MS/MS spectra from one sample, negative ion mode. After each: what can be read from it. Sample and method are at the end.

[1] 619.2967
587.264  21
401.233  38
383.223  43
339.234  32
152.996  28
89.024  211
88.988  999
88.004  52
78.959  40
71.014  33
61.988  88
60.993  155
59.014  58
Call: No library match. Formula: undetermined. Small ions: 89.024 C3H5O3-, 59.014 C2H3O2-. Possible markers: 89.024 (lactate). Collision energy 27.5.

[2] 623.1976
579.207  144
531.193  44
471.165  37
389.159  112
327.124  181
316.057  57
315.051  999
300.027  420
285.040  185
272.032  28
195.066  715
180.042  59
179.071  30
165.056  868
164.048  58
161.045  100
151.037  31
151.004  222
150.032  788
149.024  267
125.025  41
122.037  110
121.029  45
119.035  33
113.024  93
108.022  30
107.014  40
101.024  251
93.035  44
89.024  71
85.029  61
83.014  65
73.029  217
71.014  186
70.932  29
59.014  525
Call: C29H35O15-; most likely C29H36O15 as [M-H]-. No structure assigned. Collision energy 27.5.
Assigned peaks: 59.014 = C2H3O2-; 71.014 = C3H3O2-; 73.029 = C3H5O2-; 83.014 = C4H3O2-; 85.029 = C4H5O2-; 89.024 = C3H5O3-; 93.035 = C6H5O-; 101.024 = C4H5O3-; 113.024 = C5H5O3-; 121.029 = C7H5O2-; 122.037 = C7H6O2-•; 125.025 = C6H5O3-; 149.024 = C8H5O3-; 150.032 = C8H6O3-•; 161.045 = C6H9O5-; 165.056 = C9H9O3-; 195.066 = C10H11O4-; 285.040 = C15H9O6-; 300.027 = C15H8O7-•; 315.051 = C16H11O7-; 327.124 = C19H19O5-

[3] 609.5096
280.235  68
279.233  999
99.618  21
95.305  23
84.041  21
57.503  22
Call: Ion formula probably C37H69O6-. Collision energy 27.5.
Assigned peaks: 279.233 = C18H31O2-

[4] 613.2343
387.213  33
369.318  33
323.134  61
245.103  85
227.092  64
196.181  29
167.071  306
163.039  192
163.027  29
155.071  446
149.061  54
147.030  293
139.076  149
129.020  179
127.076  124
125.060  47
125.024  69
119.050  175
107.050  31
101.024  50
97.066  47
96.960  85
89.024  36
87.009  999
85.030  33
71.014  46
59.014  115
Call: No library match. Tentative formulas, best first: C30H37N4O8S- (100% of fragment height). Small ions: 155.071 C8H11O3-, 129.020 C5H5O4-, 127.076 C7H11O2-, 125.024 C6H5O3-, 87.009 C3H3O3-, 59.014 C2H3O2-. Collision energy 27.5.

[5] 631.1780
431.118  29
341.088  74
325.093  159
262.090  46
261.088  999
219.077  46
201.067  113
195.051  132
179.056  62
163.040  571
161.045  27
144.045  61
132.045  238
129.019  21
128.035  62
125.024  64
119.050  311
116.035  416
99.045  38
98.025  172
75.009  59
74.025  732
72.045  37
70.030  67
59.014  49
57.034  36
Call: Ion formula probably C29H31N2O14-. Collision energy 27.5.
Assigned peaks: 59.014 = C2H3O2-; 70.030 = C3H4NO-; 74.025 = C2H4NO2-; 75.009 = C2H3O3-; 98.025 = C4H4NO2-; 116.035 = C4H6NO3-; 119.050 = C8H7O-; 125.024 = C6H5O3-; 128.035 = C5H6NO3-; 132.045 = C8H6NO-; 144.045 = C9H6NO-; 163.040 = C9H7O3-; 179.056 = C6H11O6-; 195.051 = C6H11O7-; 201.067 = C11H9N2O2-; 219.077 = C11H11N2O3-; 261.088 = C13H13N2O4-; 325.093 = C15H17O8-; 341.088 = C15H17O9-

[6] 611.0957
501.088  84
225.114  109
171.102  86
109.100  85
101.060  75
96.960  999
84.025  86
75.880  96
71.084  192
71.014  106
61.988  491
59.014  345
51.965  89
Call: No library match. Formula: undetermined. Small ions: 71.014 C3H3O2-, 59.014 C2H3O2-. Collision energy 27.5.

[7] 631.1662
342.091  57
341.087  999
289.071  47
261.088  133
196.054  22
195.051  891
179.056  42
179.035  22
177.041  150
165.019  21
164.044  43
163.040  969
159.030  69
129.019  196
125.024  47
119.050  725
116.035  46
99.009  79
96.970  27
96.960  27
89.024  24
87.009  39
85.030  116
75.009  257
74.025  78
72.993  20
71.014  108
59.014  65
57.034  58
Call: Ion formula probably C30H31O15-. Collision energy 27.5.
Assigned peaks: 57.034 = C3H5O-; 59.014 = C2H3O2-; 71.014 = C3H3O2-; 75.009 = C2H3O3-; 85.030 = C4H5O2-; 99.009 = C4H3O3-; 119.050 = C8H7O-; 125.024 = C6H5O3-; 129.019 = C5H5O4-; 159.030 = C6H7O5-; 163.040 = C9H7O3-; 177.041 = C6H9O6-; 179.056 = C6H11O6-; 195.051 = C6H11O7-; 341.087 = C15H17O9-

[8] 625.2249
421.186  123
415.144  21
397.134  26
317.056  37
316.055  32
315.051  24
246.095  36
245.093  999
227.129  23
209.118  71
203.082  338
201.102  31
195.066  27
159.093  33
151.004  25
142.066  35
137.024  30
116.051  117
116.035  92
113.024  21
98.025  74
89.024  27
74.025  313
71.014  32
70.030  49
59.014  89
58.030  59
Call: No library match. Formula: undetermined. Small ions: 116.051 C8H6N-, 116.035 C4H6NO3-, 98.025 C4H4NO2-, 74.025 C2H4NO2-, 59.014 C2H3O2-, 58.030 C2H4NO-. Possible markers: 74.025 (glycinate). Collision energy 27.5.

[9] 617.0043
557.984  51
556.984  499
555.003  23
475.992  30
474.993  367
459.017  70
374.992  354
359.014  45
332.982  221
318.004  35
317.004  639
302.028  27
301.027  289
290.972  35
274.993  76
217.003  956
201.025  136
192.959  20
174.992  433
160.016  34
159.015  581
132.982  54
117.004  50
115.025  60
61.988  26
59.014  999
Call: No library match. Formula: undetermined. Neutral losses: C2H4O2 to 556.984. Small ions: 59.014 C2H3O2-. Collision energy 27.5.

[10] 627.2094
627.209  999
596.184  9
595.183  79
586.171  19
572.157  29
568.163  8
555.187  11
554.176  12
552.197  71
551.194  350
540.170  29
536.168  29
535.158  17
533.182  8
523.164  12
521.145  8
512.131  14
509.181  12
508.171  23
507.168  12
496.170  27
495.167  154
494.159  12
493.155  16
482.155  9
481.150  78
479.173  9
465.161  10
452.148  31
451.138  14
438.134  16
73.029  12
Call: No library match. Formula: undetermined. Neutral losses: CH4O to 595.183, C5H8O4 to 495.167. Collision energy 27.5.

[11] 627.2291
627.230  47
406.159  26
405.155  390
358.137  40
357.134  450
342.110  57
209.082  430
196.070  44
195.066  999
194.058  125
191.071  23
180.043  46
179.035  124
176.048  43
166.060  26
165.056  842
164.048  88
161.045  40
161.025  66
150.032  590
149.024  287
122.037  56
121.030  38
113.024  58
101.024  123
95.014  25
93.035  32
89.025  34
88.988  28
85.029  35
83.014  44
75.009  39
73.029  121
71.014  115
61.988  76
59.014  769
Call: Tentatively Citrusin B, COc1cc(C(O)C(CO)Oc2c(OC)cc(C=CCO)cc2OC)ccc1OC1OC(CO)C(O)C(O)C1O or a related isomer (C27H36O13, [M+CH3COO]-). Class: Lignan glycosides. Collision energy 27.5.
Chance of each structure for C27H36O13 [M+CH3COO]-: Citrusin B, COc1cc(C(O)C(CO)Oc2c(OC)cc(C=CCO)cc2OC)ccc1OC1OC(CO)C(O)C(O)C1O (0.38); something else (0.62)
Assigned peaks: 59.014 = C2H3O2-; 71.014 = C3H3O2-; 73.029 = C3H5O2-; 83.014 = C4H3O2-; 101.024 = C4H5O3-; 113.024 = C5H5O3-; 149.024 = C8H5O3-; 150.032 = C8H6O3-•; 161.025 = C9H5O3-; 161.045 = C6H9O5-; 165.056 = C9H9O3-; 179.035 = C9H7O4-; 194.058 = C10H10O4-•; 195.066 = C10H11O4-; 209.082 = C11H13O4-; 357.134 = C20H21O6-; 405.155 = C21H25O8-; 627.230 = precursor

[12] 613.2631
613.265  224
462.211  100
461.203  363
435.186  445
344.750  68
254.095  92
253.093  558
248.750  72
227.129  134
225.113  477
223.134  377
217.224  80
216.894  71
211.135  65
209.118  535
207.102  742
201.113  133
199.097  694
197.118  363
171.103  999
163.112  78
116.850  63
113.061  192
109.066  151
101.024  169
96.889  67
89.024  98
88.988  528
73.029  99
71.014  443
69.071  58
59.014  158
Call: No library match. Tentative formulas, best first: C27H42N4O10P- (100% of fragment height). Small ions: 171.103 C9H15O3-, 113.061 C6H9O2-, 109.066 C7H9O-, 101.024 C4H5O3-, 89.024 C3H5O3-, 73.029 C3H5O2-, 71.014 C3H3O2-, 69.071 C5H9-, 59.014 C2H3O2-. Collision energy 27.5.

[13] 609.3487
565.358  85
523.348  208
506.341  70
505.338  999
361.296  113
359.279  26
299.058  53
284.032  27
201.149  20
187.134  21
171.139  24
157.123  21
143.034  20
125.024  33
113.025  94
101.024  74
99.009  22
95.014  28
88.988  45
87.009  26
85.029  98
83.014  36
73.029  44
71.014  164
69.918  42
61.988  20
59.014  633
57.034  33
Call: C29H53O13-; most likely C29H54O13 as [M-H]-. No structure assigned. Collision energy 27.5.
Assigned peaks: 59.014 = C2H3O2-; 71.014 = C3H3O2-; 73.029 = C3H5O2-; 85.029 = C4H5O2-; 88.988 = C2HO4-; 101.024 = C4H5O3-; 113.025 = C5H5O3-; 299.058 = C16H11O6-; 361.296 = C20H41O5-; 505.338 = C26H49O9- (loss of C3H4O4)

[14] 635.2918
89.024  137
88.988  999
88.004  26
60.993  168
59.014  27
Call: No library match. Tentative formulas, best first: C42H39N2O4- (100% of fragment height). Small ions: 89.024 C3H5O3-. Collision energy 27.5.

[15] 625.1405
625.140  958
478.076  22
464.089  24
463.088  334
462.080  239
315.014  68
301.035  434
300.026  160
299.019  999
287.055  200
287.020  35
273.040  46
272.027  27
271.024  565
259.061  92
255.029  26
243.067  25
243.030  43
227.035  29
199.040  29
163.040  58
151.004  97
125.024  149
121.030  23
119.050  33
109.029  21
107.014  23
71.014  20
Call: Tentatively q-Gal-glu, O=c1c(OC2OC(CO)C(O)C(O)C2O)c(-c2ccc(O)c(O)c2)oc2cc(OC3OC(CO)C(O)C(O)C3O)cc(O)c12 or a related isomer (C27H30O17, [M-H]-). Class: Flavonoids. Collision energy 27.5.
Chance of each structure for C27H30O17 [M-H]-: q-Gal-glu, O=c1c(OC2OC(CO)C(O)C(O)C2O)c(-c2ccc(O)c(O)c2)oc2cc(OC3OC(CO)C(O)C(O)C3O)cc(O)c12 (0.63); COC1OC(Oc2cc(O)c3c(=O)c(OC4OC(CO)C(O)C(O)C4O)c(-c4ccc(O)c(O)c4)oc3c2)C(O)C(O)C1O (0.04); something else (0.33)
Assigned peaks: 125.024 = C6H5O3-; 163.040 = C9H7O3-; 243.030 = C13H7O5-; 273.040 = C14H9O6-; 462.080 = C21H18O12-•; 463.088 = C21H19O12- (loss of C6H10O5); 625.140 = precursor

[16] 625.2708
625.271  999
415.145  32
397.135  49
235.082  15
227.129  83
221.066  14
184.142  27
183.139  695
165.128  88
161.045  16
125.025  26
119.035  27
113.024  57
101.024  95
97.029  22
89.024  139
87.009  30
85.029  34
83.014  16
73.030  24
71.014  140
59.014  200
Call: Ion formula probably C27H45O16-. Collision energy 27.5.
Assigned peaks: 59.014 = C2H3O2-; 71.014 = C3H3O2-; 85.029 = C4H5O2-; 87.009 = C3H3O3-; 89.024 = C3H5O3-; 101.024 = C4H5O3-; 113.024 = C5H5O3-; 165.128 = C11H17O-; 183.139 = C11H19O2-; 227.129 = C12H19O4-; 397.135 = C15H25O12-; 415.145 = C15H27O13-; 625.271 = precursor

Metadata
Study organism: Robinia pseudoacacia
Instrument: Q Exactive
Title: Reference metabolome of Robinia pseudoacacia, several tissues, redundant spectra removed
